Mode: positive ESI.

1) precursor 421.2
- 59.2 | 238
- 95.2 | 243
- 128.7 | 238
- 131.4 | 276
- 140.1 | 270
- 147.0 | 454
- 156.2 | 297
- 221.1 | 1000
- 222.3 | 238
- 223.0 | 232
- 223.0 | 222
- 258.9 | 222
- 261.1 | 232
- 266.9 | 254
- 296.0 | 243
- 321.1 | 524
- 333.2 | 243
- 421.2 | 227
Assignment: Best ion formula, uncertain: C18H39NaO7P+. A better scan would help confirm this. RT 7.0 min.

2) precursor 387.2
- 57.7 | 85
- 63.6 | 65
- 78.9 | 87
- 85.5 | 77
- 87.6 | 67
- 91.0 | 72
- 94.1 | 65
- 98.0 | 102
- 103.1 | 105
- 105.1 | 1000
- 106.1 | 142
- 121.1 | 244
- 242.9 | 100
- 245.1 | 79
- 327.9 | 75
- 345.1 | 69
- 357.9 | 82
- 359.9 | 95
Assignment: Best ion formula, uncertain: C22H27O6+. A better scan would help confirm this. Confidence 0.69. RT 5.8 min.
Possible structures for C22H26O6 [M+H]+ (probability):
Cc1ccc(C2OC3COC(c4ccc(C)cc4)OC3C(C(O)CO)O2)cc1 0.27
Cc1ccc(C2OC3COC(c4ccccc4C)OC3C(C(O)CO)O2)cc1 0.05
Cc1cccc(C2OC3COC(c4cccc(C)c4)OC3C(C(O)CO)O2)c1 0.05
none of these 0.63

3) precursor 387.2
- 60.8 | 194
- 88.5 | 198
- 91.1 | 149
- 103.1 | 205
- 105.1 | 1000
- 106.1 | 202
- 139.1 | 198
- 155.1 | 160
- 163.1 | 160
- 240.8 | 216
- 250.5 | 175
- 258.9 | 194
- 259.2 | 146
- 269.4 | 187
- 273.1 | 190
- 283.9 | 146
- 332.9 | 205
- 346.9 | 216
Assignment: Best ion formula, uncertain: C22H27O6+. A better scan would help confirm this. RT 5.8 min.

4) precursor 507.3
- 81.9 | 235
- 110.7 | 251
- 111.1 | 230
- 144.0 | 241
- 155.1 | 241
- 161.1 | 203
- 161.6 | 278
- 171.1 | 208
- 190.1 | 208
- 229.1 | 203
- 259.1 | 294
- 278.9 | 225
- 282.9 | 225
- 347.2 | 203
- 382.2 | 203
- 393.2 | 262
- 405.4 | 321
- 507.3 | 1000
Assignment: Best ion formula, uncertain: C27H48NaO7+. The call may need more than this one scan. RT 7.3 min.

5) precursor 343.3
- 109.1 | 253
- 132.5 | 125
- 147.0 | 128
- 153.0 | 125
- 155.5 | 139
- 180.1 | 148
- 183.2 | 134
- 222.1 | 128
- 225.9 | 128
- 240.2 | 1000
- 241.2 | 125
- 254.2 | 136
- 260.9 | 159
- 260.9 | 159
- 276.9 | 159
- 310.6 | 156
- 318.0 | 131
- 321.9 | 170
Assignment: Best ion formula, uncertain: C19H39N2O3+. A better scan would help confirm this. RT 5.6 min.

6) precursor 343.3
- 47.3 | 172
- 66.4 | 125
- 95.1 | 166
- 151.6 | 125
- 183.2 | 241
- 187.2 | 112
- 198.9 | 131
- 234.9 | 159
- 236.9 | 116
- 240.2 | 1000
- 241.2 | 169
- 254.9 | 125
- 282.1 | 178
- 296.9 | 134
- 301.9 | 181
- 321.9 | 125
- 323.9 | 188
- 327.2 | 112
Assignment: Best ion formula, uncertain: C19H39N2O3+. A better scan would help confirm this. RT 5.5 min.

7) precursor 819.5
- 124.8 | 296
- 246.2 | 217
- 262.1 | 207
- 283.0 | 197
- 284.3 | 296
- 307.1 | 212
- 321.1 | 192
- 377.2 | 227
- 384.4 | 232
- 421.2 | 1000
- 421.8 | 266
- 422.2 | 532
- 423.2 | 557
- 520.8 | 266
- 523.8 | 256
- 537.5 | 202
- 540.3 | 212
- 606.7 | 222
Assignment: Best ion formula, uncertain: C36H78NaO14P2+. This ion alone may not settle the call. RT 7.0 min.

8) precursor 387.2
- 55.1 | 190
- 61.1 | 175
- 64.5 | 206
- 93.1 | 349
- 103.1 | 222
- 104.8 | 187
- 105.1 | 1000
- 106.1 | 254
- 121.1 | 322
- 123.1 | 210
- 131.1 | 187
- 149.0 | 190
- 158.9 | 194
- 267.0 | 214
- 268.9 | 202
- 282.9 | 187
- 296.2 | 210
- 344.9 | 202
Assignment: Best ion formula, uncertain: C22H27O6+. A better scan would help confirm this. RT 5.9 min.

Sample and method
Organism listed for the study: Actinomyces
Acquired on: maXis
Study design: Fractions of extracts from 39 marine-derived actinomycete bacterial strains were analysed by LC-MS for natural product discovery. Solvent blanks are interspersed between samples. No experimental comparison is designed.
Project: ICBG Stuffs Upload
Keywords: proteomics
MassIVE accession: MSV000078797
